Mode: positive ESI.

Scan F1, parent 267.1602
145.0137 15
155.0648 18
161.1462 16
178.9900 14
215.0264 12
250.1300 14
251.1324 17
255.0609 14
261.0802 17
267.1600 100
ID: Ion formula probably C15H23O4+. This scan alone may not settle the call. Eluted at 152 s.

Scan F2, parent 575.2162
233.0808 12
261.1065 44 C13H18NaO4+
337.0325 8
337.1084 100
338.1123 24
365.0367 10
365.0873 18
365.1337 92 C20H22NaO5+
366.1466 32
366.2071 8
ID: Ion formula probably C31H36NaO9+. This scan alone may not settle the call. Confidence 0.71. Eluted at 325 s.

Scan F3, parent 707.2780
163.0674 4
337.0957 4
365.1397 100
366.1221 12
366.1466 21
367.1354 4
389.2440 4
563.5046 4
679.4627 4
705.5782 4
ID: Ion formula probably C40H44NaO10+. Another ion of the same compound would help confirm this. Confidence 0.52. Eluted at 496 s.

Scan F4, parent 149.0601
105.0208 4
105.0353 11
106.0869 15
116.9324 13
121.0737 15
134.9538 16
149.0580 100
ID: Ion formula probably C9H9O2+. May be an in-source fragment. Eluted at 529 s.

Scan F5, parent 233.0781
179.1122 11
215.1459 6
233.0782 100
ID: Ion formula probably C13H13O4+. May be an in-source fragment. Eluted at 570 s.

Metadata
Acquired on: maXis
This injection: run type: blank; method: reverse phase C18, positive ESI, maXis II
Study: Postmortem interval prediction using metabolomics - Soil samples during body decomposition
